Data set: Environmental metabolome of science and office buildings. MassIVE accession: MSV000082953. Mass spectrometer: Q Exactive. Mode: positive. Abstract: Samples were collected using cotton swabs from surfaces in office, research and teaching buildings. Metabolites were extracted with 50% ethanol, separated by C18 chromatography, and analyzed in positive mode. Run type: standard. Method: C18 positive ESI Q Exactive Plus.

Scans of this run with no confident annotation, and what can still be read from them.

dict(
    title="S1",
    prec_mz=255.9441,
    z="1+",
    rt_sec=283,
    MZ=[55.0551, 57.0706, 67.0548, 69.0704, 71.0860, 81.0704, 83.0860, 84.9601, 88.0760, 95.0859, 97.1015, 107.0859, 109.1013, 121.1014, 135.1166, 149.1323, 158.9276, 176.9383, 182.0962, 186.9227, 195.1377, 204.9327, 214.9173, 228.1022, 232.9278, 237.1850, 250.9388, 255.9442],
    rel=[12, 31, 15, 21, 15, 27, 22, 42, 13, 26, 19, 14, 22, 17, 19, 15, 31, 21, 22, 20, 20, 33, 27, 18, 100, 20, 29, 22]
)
Reads as inorganic or metal-containing ion. A better scan would help confirm this.

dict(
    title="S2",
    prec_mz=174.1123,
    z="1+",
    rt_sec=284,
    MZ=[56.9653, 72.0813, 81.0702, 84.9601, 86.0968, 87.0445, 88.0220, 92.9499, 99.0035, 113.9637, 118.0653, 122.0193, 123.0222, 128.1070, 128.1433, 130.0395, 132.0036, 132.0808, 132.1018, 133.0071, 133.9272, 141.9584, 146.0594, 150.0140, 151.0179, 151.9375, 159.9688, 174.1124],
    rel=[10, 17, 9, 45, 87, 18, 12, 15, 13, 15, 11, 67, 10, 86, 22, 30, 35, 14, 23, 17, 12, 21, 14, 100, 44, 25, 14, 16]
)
C8H16NO3+; most likely C8H15NO3 as [M+H]+. No structure assigned.

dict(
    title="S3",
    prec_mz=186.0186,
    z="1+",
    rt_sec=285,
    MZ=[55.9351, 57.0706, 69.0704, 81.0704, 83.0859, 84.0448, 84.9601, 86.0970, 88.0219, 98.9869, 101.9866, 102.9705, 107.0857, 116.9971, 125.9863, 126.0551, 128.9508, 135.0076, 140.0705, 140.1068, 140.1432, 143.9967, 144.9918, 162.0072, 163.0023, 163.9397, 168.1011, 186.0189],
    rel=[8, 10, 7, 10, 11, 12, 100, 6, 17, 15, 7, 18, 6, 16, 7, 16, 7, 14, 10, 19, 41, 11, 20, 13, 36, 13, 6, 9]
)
Probably not a sample metabolite as such: calcium adduct ion, CaC4H8N3O3+.

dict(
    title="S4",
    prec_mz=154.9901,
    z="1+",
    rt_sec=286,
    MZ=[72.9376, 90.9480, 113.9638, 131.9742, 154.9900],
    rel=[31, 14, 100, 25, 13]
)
Reads as inorganic or metal-containing ion.

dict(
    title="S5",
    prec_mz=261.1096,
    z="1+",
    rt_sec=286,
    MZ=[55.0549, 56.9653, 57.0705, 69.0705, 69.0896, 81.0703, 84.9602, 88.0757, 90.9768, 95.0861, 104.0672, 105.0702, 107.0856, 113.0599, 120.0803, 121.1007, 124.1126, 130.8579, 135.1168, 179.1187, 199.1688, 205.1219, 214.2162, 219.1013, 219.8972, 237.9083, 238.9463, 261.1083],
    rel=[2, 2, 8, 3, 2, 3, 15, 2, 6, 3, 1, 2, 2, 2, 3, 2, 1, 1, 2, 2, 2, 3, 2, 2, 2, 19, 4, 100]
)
Low-mass fragments fit 135.1168 C10H15+, 124.1126 C8H14N+, 113.0599 C6H9O2+, 107.0856 C8H11+, 105.0702 C8H9+, 95.0861 C7H11+, 88.0757 C4H10NO+, 81.0703 C6H9+, 69.0705 C5H9+, 57.0705 C4H9+, 55.0549 C4H7+.

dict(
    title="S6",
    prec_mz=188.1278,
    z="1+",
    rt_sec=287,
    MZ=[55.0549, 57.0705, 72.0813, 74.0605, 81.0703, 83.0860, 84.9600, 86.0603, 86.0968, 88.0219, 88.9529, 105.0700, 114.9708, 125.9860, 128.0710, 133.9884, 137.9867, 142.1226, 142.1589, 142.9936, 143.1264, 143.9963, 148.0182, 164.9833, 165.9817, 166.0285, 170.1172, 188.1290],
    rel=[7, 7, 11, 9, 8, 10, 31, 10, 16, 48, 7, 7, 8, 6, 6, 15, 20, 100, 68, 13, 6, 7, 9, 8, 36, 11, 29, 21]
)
C9H18NO3+; most likely C9H17NO3 as [M+H]+. No structure assigned.

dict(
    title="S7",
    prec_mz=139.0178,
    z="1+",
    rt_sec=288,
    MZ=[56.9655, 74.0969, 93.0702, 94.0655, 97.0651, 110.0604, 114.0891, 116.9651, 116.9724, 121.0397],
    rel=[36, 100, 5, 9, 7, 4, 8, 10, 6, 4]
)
Unassigned.

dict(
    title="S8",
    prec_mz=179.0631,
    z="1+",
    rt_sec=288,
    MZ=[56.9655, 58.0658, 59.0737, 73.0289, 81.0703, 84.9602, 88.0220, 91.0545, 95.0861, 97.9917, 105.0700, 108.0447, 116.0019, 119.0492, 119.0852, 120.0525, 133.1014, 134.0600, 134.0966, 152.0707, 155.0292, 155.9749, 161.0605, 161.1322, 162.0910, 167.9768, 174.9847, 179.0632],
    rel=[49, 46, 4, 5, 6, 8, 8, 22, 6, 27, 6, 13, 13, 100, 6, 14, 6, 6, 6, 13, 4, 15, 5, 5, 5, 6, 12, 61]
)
Low-mass fragments fit 119.0852 C9H11+, 105.0700 C8H9+, 91.0545 C7H7+. Often a marker: 91.0545 (benzyl or tropylium); isomers are possible.

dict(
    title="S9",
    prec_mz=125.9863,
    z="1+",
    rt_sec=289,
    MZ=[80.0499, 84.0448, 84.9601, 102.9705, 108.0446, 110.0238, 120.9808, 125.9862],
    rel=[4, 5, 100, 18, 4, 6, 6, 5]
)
Probably not a sample metabolite as such: calcium adduct ion, CaC3H4NO2+.

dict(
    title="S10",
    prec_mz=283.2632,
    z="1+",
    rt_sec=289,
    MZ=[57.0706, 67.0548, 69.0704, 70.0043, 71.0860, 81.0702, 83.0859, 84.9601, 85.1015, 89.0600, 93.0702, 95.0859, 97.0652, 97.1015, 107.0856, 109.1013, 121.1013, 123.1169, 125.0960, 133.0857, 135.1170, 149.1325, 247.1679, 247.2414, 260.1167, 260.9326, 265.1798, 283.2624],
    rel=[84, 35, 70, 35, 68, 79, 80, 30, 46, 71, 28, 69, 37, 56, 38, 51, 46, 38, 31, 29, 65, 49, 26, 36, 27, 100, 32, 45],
    ion=["C4H9+", "C5H7+", "C5H9+", "", "C5H11+", "C6H9+", "C6H11+", "", "C6H13+ (loss of C12H22O2)", "", "C7H9+ (loss of C11H26O2)", "C7H11+ (loss of C11H24O2)", "C6H9O+ (loss of C12H26O)", "C7H13+ (loss of C11H22O2)", "C8H11+ (loss of C10H24O2)", "C8H13+ (loss of C10H22O2)", "C9H13+ (loss of C9H22O2)", "C9H15+ (loss of C9H20O2)", "C8H13O+ (loss of C10H22O)", "", "C10H15+ (loss of C8H20O2)", "C11H17+ (loss of C7H18O2)", "", "", "", "", "", "C18H35O2+ precursor"]
)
Ion formula C18H35O2+; adduct and structure open. Likely class: Fatty Acyls.

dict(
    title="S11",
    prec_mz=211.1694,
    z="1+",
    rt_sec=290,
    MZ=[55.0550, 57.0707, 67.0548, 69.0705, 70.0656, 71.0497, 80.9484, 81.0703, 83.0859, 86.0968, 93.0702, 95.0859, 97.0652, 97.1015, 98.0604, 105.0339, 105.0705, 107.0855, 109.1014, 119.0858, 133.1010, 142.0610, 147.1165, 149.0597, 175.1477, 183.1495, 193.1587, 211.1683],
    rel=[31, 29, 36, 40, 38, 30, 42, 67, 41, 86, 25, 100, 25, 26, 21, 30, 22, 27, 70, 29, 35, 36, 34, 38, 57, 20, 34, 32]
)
Losses from the precursor: H2O to 193.1587, 2 H2O to 175.1477. Low-mass fragments fit 109.1014 C8H13+, 107.0855 C8H11+, 97.1015 C7H13+, 97.0652 C6H9O+, 95.0859 C7H11+, 93.0702 C7H9+, 83.0859 C6H11+, 81.0703 C6H9+, 71.0497 C4H7O+, 69.0705 C5H9+, 67.0548 C5H7+.

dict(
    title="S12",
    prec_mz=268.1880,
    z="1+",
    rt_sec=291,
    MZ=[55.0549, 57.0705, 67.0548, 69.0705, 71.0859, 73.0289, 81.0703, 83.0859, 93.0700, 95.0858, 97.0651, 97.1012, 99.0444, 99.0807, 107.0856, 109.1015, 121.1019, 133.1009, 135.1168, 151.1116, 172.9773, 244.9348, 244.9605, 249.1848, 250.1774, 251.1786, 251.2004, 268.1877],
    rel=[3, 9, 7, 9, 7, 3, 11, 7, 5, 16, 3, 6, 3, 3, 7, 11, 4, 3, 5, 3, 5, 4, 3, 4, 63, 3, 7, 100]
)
Losses from the precursor: H2O to 250.1774. Low-mass fragments fit 97.1012 C7H13+, 83.0859 C6H11+, 71.0859 C5H11+, 69.0705 C5H9+, 67.0548 C5H7+, 57.0705 C4H9+. Candidate ion formulas, none certain: C13H27NNaO3+ (score 0.34, explains 84%).

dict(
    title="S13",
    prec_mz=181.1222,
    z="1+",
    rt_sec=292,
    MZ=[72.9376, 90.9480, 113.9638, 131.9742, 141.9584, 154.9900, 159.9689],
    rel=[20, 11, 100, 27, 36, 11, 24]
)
Tentative composition C11H17O2+. A better scan would help confirm this. Much of the strong signal is not assigned to this ion.

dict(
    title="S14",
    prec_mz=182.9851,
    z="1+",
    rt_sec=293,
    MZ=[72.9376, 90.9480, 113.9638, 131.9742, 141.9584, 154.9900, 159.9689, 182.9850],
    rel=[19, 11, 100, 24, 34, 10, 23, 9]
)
Reads as inorganic or metal-containing ion.

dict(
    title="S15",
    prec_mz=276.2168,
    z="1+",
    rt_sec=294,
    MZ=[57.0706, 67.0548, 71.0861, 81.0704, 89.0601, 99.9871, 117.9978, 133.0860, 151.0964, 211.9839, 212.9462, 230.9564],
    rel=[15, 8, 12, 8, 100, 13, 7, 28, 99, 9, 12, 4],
    ion=["C4H9+", "C5H7+", "C5H11+", "C6H9+ (loss of C8H21NO4)", "", "", "", "", "C6H15O4+ (loss of C8H15N)", "", "", ""]
)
Tentative composition C14H30NO4+.
Structure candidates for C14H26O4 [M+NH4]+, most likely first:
2-[2-(2-octa-2,7-dienoxyethoxy)ethoxy]ethanol, C=CCCCC=CCOCCOCCOCCO, p=0.17
other, p=0.83

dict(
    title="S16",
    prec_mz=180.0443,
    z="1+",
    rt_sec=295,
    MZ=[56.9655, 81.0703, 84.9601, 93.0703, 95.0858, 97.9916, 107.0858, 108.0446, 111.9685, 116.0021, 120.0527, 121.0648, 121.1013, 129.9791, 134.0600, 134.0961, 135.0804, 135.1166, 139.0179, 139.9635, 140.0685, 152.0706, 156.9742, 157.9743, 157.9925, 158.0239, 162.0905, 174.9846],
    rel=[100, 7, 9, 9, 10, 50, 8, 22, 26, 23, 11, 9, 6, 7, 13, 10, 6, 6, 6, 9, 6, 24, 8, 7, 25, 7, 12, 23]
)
No confident match or formula.

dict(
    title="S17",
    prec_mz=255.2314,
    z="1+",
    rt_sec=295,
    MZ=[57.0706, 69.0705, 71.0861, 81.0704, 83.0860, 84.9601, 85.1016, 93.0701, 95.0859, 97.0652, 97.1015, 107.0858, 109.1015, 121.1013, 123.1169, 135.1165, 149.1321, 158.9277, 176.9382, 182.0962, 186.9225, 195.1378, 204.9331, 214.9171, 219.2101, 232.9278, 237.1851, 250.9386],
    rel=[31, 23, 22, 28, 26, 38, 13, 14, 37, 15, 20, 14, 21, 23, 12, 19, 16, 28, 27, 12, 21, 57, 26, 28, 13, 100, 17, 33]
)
Ion formula C16H31O2+; adduct and structure open. Much of the strong signal is not assigned to this ion.

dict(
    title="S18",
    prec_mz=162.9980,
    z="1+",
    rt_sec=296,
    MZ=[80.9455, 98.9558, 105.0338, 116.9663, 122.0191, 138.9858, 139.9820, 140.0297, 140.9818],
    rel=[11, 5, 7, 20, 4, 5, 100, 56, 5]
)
Reads as inorganic or metal-containing ion. A better scan would help confirm this.

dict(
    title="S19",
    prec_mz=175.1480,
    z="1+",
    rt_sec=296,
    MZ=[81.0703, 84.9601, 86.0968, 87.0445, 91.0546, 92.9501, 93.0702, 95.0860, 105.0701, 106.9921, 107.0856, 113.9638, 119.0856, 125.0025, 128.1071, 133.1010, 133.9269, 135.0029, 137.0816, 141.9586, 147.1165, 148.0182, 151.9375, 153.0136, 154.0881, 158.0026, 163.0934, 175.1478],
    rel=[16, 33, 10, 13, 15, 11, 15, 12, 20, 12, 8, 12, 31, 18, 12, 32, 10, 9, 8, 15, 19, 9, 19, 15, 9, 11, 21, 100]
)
Losses from the precursor: C2H4 to 147.1165, C3H6 to 133.1010, C4H8 to 119.0856, C5H8 to 107.0856. Low-mass fragments fit 147.1165 C11H15+, 133.1010 C10H13+, 119.0856 C9H11+, 107.0856 C8H11+, 105.0701 C8H9+, 95.0860 C7H11+, 93.0702 C7H9+, 91.0546 C7H7+, 81.0703 C6H9+. Often a marker: 91.0546 (benzyl or tropylium); isomers are possible.
